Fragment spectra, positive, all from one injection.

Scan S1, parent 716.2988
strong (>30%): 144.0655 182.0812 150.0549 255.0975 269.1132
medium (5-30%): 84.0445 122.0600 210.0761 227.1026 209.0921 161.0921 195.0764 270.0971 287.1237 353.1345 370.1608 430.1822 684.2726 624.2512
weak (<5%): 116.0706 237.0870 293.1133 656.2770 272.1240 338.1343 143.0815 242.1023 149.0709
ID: Ion formula probably C30H46N5O15+. It comes off at 4.5 min.
Peak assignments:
  84.0445 C4H6NO+
  116.0706 C5H10NO2+
  122.0600 C7H8NO+
  144.0655 C6H10NO3+
  150.0549 C8H8NO2+
  161.0921 C6H13N2O3+
  182.0812 C9H12NO3+
  195.0764 C9H11N2O3+
  209.0921 C10H13N2O3+
  210.0761 C10H12NO4+
  227.1026 C10H15N2O4+
  237.0870 C11H13N2O4+
  255.0975 C11H15N2O5+
  269.1132 C12H17N2O5+
  270.0971 C12H16NO6+
  287.1237 C12H19N2O6+
  353.1345 C16H21N2O7+
  370.1608 C16H24N3O7+
  430.1822 C18H28N3O9+
  624.2512 C27H38N5O12+
  684.2726 C29H42N5O14+

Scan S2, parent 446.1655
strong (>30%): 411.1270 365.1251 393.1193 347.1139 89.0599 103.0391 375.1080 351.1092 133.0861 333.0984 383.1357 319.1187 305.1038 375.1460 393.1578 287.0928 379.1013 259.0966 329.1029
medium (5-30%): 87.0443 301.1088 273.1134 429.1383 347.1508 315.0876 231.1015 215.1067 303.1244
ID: Likely formula C19H24O11 ([M+NH4]+, ion C19H28NO11+). It comes off at 3.7 min.
Peak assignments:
  87.0443 C4H7O2+
  89.0599 C4H9O2+
  103.0391 C4H7O3+
  133.0861 C6H13O3+
  215.1067 C14H15O2+
  231.1015 C14H15O3+
  273.1134 C16H17O4+
  315.0876 C17H15O6+
  319.1187 C17H19O6+
  329.1029 C18H17O6+
  347.1139 C18H19O7+
  375.1080 C19H19O8+
  393.1193 C19H21O9+
  429.1383 C19H25O11+

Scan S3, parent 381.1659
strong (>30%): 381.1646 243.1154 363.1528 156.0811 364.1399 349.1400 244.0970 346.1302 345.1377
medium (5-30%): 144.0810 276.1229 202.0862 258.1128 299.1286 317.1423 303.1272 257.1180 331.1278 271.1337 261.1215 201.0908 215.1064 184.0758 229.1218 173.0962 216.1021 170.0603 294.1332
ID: Likely formula C18H24N2O7 ([M+H]+, ion C18H25N2O7+). It comes off at 4.2 min.
Peak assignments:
  144.0810 C10H10N+
  156.0811 C11H10N+
  170.0603 C11H8NO+
  173.0962 C12H13O+
  184.0758 C12H10NO+
  201.0908 C13H13O2+
  202.0862 C12H12NO2+
  215.1064 C14H15O2+
  216.1021 C13H14NO2+
  229.1218 C15H17O2+
  244.0970 C14H14NO3+
  257.1180 C16H17O3+
  258.1128 C15H16NO3+
  271.1337 C17H19O3+
  276.1229 C15H18NO4+
  294.1332 C15H20NO5+
  349.1400 C17H21N2O6+
  364.1399 C18H22NO7+
  381.1646 C18H25N2O7+ precursor

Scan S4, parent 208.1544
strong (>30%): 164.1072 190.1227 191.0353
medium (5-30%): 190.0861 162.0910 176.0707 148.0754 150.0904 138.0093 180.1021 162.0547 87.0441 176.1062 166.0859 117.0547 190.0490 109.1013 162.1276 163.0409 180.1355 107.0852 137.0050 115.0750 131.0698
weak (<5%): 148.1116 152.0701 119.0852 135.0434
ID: Ion formula probably C9H22NO4+. This spectrum alone may not be enough to confirm it. Some main peaks are unassigned, so the spectrum may be mixed. It comes off at 3.8 min.

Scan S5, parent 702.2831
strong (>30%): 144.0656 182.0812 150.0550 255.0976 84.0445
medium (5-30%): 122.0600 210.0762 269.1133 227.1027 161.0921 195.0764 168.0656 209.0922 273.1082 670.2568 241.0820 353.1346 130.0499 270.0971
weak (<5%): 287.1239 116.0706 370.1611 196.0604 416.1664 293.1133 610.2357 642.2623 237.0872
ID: Ion formula probably C29H44N5O15+. It comes off at 4.0 min.
Peak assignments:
  84.0445 C4H6NO+
  116.0706 C5H10NO2+
  122.0600 C7H8NO+
  130.0499 C5H8NO3+
  144.0656 C6H10NO3+
  150.0550 C8H8NO2+
  161.0921 C6H13N2O3+
  168.0656 C8H10NO3+
  182.0812 C9H12NO3+
  195.0764 C9H11N2O3+
  209.0922 C10H13N2O3+
  210.0762 C10H12NO4+
  227.1027 C10H15N2O4+
  241.0820 C10H13N2O5+
  255.0976 C11H15N2O5+
  269.1133 C12H17N2O5+
  270.0971 C12H16NO6+
  273.1082 C11H17N2O6+
  287.1239 C12H19N2O6+
  353.1346 C16H21N2O7+
  370.1611 C16H24N3O7+
  670.2568 C28H40N5O14+

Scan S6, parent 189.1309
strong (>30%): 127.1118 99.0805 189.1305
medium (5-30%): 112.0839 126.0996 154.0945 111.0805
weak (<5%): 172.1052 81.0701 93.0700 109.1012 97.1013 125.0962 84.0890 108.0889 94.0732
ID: Likely formula C10H21OS ([M]+, ion C10H21OS+). It comes off at 4.2 min.
Chance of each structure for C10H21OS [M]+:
  CCCCCC(=O)CC[S+](C)C (in silico) 0.15
  none of these 0.85
Peak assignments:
  99.0805 C6H11O+
  111.0805 C7H11O+
  127.1118 C8H15O+
  189.1305 C10H21OS+ precursor

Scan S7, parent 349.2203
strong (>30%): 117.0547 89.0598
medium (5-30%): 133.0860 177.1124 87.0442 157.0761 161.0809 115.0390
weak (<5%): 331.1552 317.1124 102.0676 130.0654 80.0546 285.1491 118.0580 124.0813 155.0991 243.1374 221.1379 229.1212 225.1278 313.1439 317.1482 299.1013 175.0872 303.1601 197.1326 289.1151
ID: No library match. No confident formula. Low-mass fragments fit 161.0809 C7H13O4+, 133.0860 C6H13O3+, 117.0547 C5H9O3+, 115.0390 C5H7O3+, 89.0598 C4H9O2+, 87.0442 C4H7O2+. Often a marker: 133.0860 (polyethylene glycol unit), 89.0598 (polyethylene glycol unit); isomers are possible. It comes off at 5.4 min.

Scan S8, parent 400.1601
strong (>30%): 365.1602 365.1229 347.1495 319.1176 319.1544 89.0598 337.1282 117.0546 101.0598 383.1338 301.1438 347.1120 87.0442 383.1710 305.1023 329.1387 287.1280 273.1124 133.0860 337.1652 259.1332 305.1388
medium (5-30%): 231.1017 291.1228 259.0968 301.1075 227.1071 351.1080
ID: Likely formula C18H22O9 ([M+NH4]+, ion C18H26NO9+). It comes off at 5.0 min.
Peak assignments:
  87.0442 C4H7O2+
  89.0598 C4H9O2+
  101.0598 C5H9O2+
  117.0546 C5H9O3+
  133.0860 C6H13O3+
  227.1071 C15H15O2+
  231.1017 C14H15O3+
  259.0968 C15H15O4+
  259.1332 C16H19O3+
  273.1124 C16H17O4+
  287.1280 C17H19O4+
  291.1228 C16H19O5+
  301.1075 C17H17O5+
  305.1023 C16H17O6+
  305.1388 C17H21O5+
  319.1176 C17H19O6+
  337.1282 C17H21O7+
  347.1120 C18H19O7+
  351.1080 C17H19O8+
  365.1229 C18H21O8+
  383.1338 C18H23O9+

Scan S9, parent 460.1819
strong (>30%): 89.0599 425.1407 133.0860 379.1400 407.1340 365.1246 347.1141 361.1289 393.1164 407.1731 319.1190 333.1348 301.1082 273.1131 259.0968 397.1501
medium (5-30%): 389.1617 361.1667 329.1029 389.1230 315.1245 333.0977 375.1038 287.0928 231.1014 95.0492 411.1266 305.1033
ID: Likely formula C20H26O11 ([M+NH4]+, ion C20H30NO11+). It comes off at 4.8 min.
Peak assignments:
  89.0599 C4H9O2+
  95.0492 C6H7O+
  133.0860 C6H13O3+
  231.1014 C14H15O3+
  301.1082 C17H17O5+
  319.1190 C17H19O6+
  329.1029 C18H17O6+
  333.0977 C17H17O7+
  361.1289 C19H21O7+
  365.1246 C18H21O8+
  379.1400 C19H23O8+
  389.1230 C20H21O8+
  397.1501 C19H25O9+
  407.1340 C20H23O9+

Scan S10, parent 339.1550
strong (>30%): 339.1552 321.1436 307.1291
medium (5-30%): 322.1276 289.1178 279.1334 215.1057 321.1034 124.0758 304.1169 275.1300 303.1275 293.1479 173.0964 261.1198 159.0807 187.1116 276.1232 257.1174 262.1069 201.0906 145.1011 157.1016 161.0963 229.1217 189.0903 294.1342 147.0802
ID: Composition C16H23N2O6+; not identified further. It comes off at 3.6 min.
Chance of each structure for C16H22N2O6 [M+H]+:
  Pyriferine b, C=C1CCC(OC)C(=O)C1=C(O)C1(C)NC(=O)CCC(N)C(=O)O1 0.13
  none of these 0.87
Peak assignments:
  124.0758 C7H10NO+
  145.1011 C11H13+
  147.0802 C10H11O+
  157.1016 C12H13+
  159.0807 C11H11O+
  161.0963 C11H13O+
  173.0964 C12H13O+
  187.1116 C13H15O+
  189.0903 C12H13O2+
  201.0906 C13H13O2+
  229.1217 C15H17O2+
  262.1069 C14H16NO4+
  276.1232 C15H18NO4+
  279.1334 C14H19N2O4+
  289.1178 C15H17N2O4+
  294.1342 C15H20NO5+
  307.1291 C15H19N2O5+
  339.1552 C16H23N2O6+ precursor

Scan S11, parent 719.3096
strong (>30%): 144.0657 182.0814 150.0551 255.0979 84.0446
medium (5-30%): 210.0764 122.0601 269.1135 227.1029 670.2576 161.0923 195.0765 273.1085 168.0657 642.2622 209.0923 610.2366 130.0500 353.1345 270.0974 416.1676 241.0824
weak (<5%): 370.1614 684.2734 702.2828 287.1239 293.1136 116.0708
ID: Ion formula probably C29H47N6O15+. It comes off at 4.0 min.
Peak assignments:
  84.0446 C4H6NO+
  116.0708 C5H10NO2+
  122.0601 C7H8NO+
  130.0500 C5H8NO3+
  144.0657 C6H10NO3+
  150.0551 C8H8NO2+
  161.0923 C6H13N2O3+
  168.0657 C8H10NO3+
  182.0814 C9H12NO3+
  195.0765 C9H11N2O3+
  209.0923 C10H13N2O3+
  210.0764 C10H12NO4+
  227.1029 C10H15N2O4+
  241.0824 C10H13N2O5+
  255.0979 C11H15N2O5+
  269.1135 C12H17N2O5+
  270.0974 C12H16NO6+
  273.1085 C11H17N2O6+
  287.1239 C12H19N2O6+
  293.1136 C14H17N2O5+
  353.1345 C16H21N2O7+
  370.1614 C16H24N3O7+
  416.1676 C17H26N3O9+
  610.2366 C26H36N5O12+
  642.2622 C27H40N5O13+
  670.2576 C28H40N5O14+
  684.2734 C29H42N5O14+
  702.2828 C29H44N5O15+

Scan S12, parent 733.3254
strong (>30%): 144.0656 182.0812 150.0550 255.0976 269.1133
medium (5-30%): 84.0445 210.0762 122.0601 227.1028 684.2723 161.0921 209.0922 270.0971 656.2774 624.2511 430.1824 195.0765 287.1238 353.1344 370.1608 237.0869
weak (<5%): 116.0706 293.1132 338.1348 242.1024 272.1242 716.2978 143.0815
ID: Likely formula C30H45N5O15 ([M+NH4]+, ion C30H49N6O15+). It comes off at 4.5 min.
Peak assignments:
  84.0445 C4H6NO+
  116.0706 C5H10NO2+
  122.0601 C7H8NO+
  144.0656 C6H10NO3+
  150.0550 C8H8NO2+
  161.0921 C6H13N2O3+
  182.0812 C9H12NO3+
  195.0765 C9H11N2O3+
  209.0922 C10H13N2O3+
  210.0762 C10H12NO4+
  227.1028 C10H15N2O4+
  237.0869 C11H13N2O4+
  255.0976 C11H15N2O5+
  269.1133 C12H17N2O5+
  270.0971 C12H16NO6+
  287.1238 C12H19N2O6+
  353.1344 C16H21N2O7+
  370.1608 C16H24N3O7+
  430.1824 C18H28N3O9+
  624.2511 C27H38N5O12+
  656.2774 C28H42N5O13+
  684.2723 C29H42N5O14+

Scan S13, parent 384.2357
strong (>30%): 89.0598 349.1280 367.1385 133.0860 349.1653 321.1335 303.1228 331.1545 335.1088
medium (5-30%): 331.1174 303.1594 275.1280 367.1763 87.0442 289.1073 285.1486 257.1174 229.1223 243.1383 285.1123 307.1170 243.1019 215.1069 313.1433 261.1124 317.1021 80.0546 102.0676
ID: Ion formula probably C18H35NNaO6+. Another ion of the same compound would help confirm this. Some main peaks are unassigned, so the spectrum may be mixed. It comes off at 5.1 min.

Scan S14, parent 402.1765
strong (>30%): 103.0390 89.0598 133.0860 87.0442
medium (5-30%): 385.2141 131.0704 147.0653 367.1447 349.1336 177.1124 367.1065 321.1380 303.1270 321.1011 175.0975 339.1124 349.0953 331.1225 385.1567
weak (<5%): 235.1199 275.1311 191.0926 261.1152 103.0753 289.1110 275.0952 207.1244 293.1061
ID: Ion formula probably C18H28NO9+. It comes off at 3.8 min.
Peak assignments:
  87.0442 C4H7O2+
  89.0598 C4H9O2+
  103.0390 C4H7O3+
  103.0753 C5H11O2+
  131.0704 C6H11O3+
  133.0860 C6H13O3+
  147.0653 C6H11O4+
  175.0975 C8H15O4+
  177.1124 C8H17O4+

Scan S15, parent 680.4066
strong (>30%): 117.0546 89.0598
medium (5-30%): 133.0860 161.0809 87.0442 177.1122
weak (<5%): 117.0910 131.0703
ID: [M+NH4]+ of C29H58O16; best candidate, uncertain: COC(=O)COCCOCCOCCOCCOCCOCCOCCOCCOCCOCCOCCOCCOCCO. It comes off at 5.4 min.
Chance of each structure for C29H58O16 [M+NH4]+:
  COC(=O)COCCOCCOCCOCCOCCOCCOCCOCCOCCOCCOCCOCCOCCO 0.69
  O=C(O)CCOCCOCCOCCOCCOCCOCCOCCOCCOCCOCCOCCOCCOCCO 0.03
  none of these 0.28
Peak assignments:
  87.0442 C4H7O2+
  89.0598 C4H9O2+
  117.0546 C5H9O3+
  133.0860 C6H13O3+
  161.0809 C7H13O4+
  177.1122 C8H17O4+

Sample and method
Source given for the study: environmental samples
Acquired on: Q Exactive
Study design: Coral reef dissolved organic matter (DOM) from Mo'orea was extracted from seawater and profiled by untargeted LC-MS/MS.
Setting: coral reef, Mo'orea
Method: Q Exactive LC-MS/MS, PPL extract
Material: seawater DOM (PPL extract)
Dataset: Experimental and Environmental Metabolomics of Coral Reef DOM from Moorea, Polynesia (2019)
Tags: Dissolved organic matter, DOM, Marine metabolomics, Coral reef
Repository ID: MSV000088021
